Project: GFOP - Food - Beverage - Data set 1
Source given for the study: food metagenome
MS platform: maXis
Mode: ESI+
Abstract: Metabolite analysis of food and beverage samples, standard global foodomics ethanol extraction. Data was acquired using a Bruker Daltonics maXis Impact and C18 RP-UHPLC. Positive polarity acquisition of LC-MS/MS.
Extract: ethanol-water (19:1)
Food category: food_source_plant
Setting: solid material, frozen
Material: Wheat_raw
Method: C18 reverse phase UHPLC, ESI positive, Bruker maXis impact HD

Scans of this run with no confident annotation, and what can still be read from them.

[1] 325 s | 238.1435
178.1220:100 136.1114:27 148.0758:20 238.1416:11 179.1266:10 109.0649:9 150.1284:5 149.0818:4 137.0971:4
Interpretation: Likely formula C13H19NO3 ([M+H]+, ion C13H20NO3+).
Assigned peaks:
  m/z 109.0649 C7H9O+
  m/z 136.1114 C9H14N+
  m/z 148.0758 C9H10NO+ (loss of C4H10O2)
  m/z 150.1284 C10H16N+ (loss of C3H4O3)
  m/z 178.1220 C11H16NO+ (loss of C2H4O2)
  m/z 238.1416 C13H20NO3+ precursor

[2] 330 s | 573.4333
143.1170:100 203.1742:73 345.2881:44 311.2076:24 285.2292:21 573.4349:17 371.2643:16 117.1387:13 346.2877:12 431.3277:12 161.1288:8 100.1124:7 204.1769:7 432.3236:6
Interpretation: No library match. Formula: undetermined. By mass alone: 117.1387 C6H17N2+, 100.1124 C6H14N+.

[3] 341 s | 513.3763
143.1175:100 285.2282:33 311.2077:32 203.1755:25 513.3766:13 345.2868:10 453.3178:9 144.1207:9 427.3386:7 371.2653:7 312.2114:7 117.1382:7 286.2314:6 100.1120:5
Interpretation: Tentative composition C25H49N6O5+. This ion alone may not settle the call.
Assigned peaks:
  m/z 100.1120 C6H14N+
  m/z 117.1382 C6H17N2+
  m/z 143.1175 C7H15N2O+
  m/z 203.1755 C10H23N2O2+
  m/z 285.2282 C14H29N4O2+
  m/z 311.2077 C15H27N4O3+
  m/z 371.2653 C18H35N4O4+
  m/z 427.3386 C21H43N6O3+ (loss of C4H6O2)
  m/z 453.3178 C22H41N6O4+ (loss of C3H8O)
  m/z 513.3766 C25H49N6O5+ precursor

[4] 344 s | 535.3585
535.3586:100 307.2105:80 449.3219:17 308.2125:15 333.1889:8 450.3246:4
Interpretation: Likely formula C25H48N6O5 ([M+Na]+, ion C25H48N6NaO5+).
Possible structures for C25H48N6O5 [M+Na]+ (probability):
  CC(C)OC(=O)NCCCCCCNC(=O)NCCCCCCNC(=O)NCCCCCCN=C=O (in silico) (0.14)
  something else (0.86)

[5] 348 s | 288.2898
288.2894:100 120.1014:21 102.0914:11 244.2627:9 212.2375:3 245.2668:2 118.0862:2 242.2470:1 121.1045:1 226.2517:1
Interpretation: Tentatively dodecyl-bis(2-hydroxyethyl)-methylazanium, CCCCCCCCCCCC[N+](C)(CCO)CCO or a related isomer (C17H38NO2, [M]+). Likely class: Organonitrogen compounds.
Possible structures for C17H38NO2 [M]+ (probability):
  dodecyl-bis(2-hydroxyethyl)-methylazanium, CCCCCCCCCCCC[N+](C)(CCO)CCO (0.55)
  something else (0.45)
Assigned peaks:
  m/z 102.0914 C5H12NO+
  m/z 118.0862 C5H12NO2+
  m/z 120.1014 C5H14NO2+
  m/z 212.2375 C14H30N+ (loss of C3H8O2)
  m/z 226.2517 C15H32N+ (loss of C2H6O2)
  m/z 242.2470 C15H32NO+ (loss of C2H6O)
  m/z 244.2627 C15H34NO+ (loss of C2H4O)
  m/z 288.2894 C17H38NO2+ precursor

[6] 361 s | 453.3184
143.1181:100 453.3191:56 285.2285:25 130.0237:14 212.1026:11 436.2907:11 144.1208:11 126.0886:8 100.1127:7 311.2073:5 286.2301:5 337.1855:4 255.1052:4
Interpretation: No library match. Candidate ion formulas, none certain: C22H41N6O4+ (77% of fragment height); C25H42N4NaO2+ (71% of fragment height). Neutral losses: NH3 to 436.2907. By mass alone: 143.1181 C7H15N2O+, 100.1127 C6H14N+.

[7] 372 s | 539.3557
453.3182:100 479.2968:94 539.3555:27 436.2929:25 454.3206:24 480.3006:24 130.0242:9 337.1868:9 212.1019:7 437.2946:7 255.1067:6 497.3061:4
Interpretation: Tentative composition C26H47N6O6+.
Assigned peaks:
  m/z 130.0242 C3H4N3O3+
  m/z 212.1019 C9H14N3O3+
  m/z 255.1067 C10H15N4O4+
  m/z 337.1868 C16H25N4O4+
  m/z 436.2929 C22H38N5O4+
  m/z 453.3182 C22H41N6O4+ (loss of C4H6O2)
  m/z 479.2968 C23H39N6O5+ (loss of C3H8O)
  m/z 497.3061 C23H41N6O6+ (loss of C3H6)
  m/z 539.3555 C26H47N6O6+ precursor

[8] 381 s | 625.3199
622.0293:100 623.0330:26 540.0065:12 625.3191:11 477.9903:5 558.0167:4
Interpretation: Composition C30H50NaO12+; not identified further. This ion alone may not settle the call. Some main peaks are unassigned, so the spectrum may be mixed.

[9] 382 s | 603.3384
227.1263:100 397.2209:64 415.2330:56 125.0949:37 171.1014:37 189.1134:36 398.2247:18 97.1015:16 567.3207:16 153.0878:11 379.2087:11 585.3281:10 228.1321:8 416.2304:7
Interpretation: Tentative composition C30H51O12+.
Assigned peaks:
  m/z 97.1015 C7H13+
  m/z 125.0949 C8H13O+
  m/z 171.1014 C9H15O3+
  m/z 227.1263 C12H19O4+
  m/z 379.2087 C21H31O6+
  m/z 397.2209 C21H33O7+
  m/z 415.2330 C21H35O8+
  m/z 585.3281 C30H49O11+ (loss of H2O)

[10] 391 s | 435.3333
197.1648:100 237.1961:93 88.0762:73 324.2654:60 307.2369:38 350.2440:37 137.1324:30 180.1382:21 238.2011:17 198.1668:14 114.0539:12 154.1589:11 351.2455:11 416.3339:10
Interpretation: Likely formula C24H42N4O3 ([M+H]+, ion C24H43N4O3+).
Assigned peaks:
  m/z 88.0762 C4H10NO+
  m/z 114.0539 C5H8NO2+
  m/z 137.1324 C10H17+
  m/z 154.1589 C10H20N+
  m/z 180.1382 C11H18NO+
  m/z 197.1648 C11H21N2O+
  m/z 237.1961 C14H25N2O+
  m/z 307.2369 C18H31N2O2+
  m/z 350.2440 C19H32N3O3+ (loss of C5H11N)

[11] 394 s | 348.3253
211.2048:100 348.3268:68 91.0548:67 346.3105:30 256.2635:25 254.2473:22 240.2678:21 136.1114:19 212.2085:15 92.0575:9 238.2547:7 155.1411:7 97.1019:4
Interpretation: Likely formula C23H42NO ([M]+, ion C23H42NO+). Likely class: Benzene and substituted derivatives.
Possible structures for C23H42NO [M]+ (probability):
  CCCCCCCCCCCCC(O)C[N+](C)(C)Cc1ccccc1 (in silico) (0.14)
  CCCCCCCCCCCC(O)CC[N+](C)(C)Cc1ccccc1 (in silico) (0.04)
  something else (0.82)
Assigned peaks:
  m/z 91.0548 C7H7+
  m/z 97.1019 C7H13+
  m/z 136.1114 C9H14N+
  m/z 211.2048 C14H27O+
  m/z 240.2678 C16H34N+
  m/z 254.2473 C16H32NO+ (loss of C7H10)
  m/z 256.2635 C16H34NO+ (loss of C7H8)
  m/z 348.3268 C23H42NO+ precursor

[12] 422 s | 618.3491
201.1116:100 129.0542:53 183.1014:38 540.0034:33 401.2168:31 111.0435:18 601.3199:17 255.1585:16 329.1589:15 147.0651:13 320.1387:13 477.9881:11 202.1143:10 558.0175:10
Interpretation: Likely (AA-BD)3 cyclic, O=C1CCCCC(=O)OCCCCOC(=O)CCCCC(=O)OCCCCOC(=O)CCCCC(=O)OCCCCO1 (C30H48O12, [M+NH4]+).
Possible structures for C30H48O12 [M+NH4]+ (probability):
  (AA-BD)3 cyclic, O=C1CCCCC(=O)OCCCCOC(=O)CCCCC(=O)OCCCCOC(=O)CCCCC(=O)OCCCCO1 (0.79)
  something else (0.21)
Assigned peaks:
  m/z 111.0435 C6H7O2+
  m/z 129.0542 C6H9O3+
  m/z 147.0651 C6H11O4+
  m/z 183.1014 C10H15O3+
  m/z 201.1116 C10H17O4+
  m/z 255.1585 C14H23O4+
  m/z 320.1387 C21H20O3+•
  m/z 329.1589 C16H25O7+
  m/z 401.2168 C20H33O8+
  m/z 601.3199 C30H49O12+ (loss of NH3)

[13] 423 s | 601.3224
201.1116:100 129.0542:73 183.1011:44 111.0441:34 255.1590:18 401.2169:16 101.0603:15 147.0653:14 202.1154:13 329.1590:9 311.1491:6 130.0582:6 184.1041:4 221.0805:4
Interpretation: Likely (AA-BD)3 cyclic, O=C1CCCCC(=O)OCCCCOC(=O)CCCCC(=O)OCCCCOC(=O)CCCCC(=O)OCCCCO1 (C30H48O12, [M+H]+). Likely class: Carboxylic acids and derivatives.
Possible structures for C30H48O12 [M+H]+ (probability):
  (AA-BD)3 cyclic, O=C1CCCCC(=O)OCCCCOC(=O)CCCCC(=O)OCCCCOC(=O)CCCCC(=O)OCCCCO1 (0.81)
  something else (0.19)
Assigned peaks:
  m/z 101.0603 C5H9O2+
  m/z 111.0441 C6H7O2+
  m/z 129.0542 C6H9O3+
  m/z 147.0653 C6H11O4+
  m/z 183.1011 C10H15O3+
  m/z 201.1116 C10H17O4+
  m/z 221.0805 C12H13O4+
  m/z 255.1590 C14H23O4+
  m/z 311.1491 C16H23O6+
  m/z 329.1590 C16H25O7+
  m/z 401.2169 C20H33O8+

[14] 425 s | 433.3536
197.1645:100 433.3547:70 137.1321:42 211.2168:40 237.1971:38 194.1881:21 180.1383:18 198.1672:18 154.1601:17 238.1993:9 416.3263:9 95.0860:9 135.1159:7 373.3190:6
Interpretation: Likely formula C25H44N4O2 ([M+H]+, ion C25H45N4O2+).
Assigned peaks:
  m/z 95.0860 C7H11+
  m/z 135.1159 C10H15+
  m/z 137.1321 C10H17+
  m/z 180.1383 C11H18NO+
  m/z 197.1645 C11H21N2O+
  m/z 211.2168 C13H27N2+
  m/z 237.1971 C14H25N2O+
  m/z 373.3190 C24H41N2O+ (loss of CH4N2O)
  m/z 416.3263 C25H42N3O2+ (loss of NH3)
  m/z 433.3547 C25H45N4O2+ precursor

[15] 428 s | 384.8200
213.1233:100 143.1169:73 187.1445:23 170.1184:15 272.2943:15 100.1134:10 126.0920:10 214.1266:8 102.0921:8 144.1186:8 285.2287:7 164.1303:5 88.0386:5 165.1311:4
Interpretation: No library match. Formula: undetermined. By mass alone: 126.0920 C7H12NO+, 102.0921 C5H12NO+.
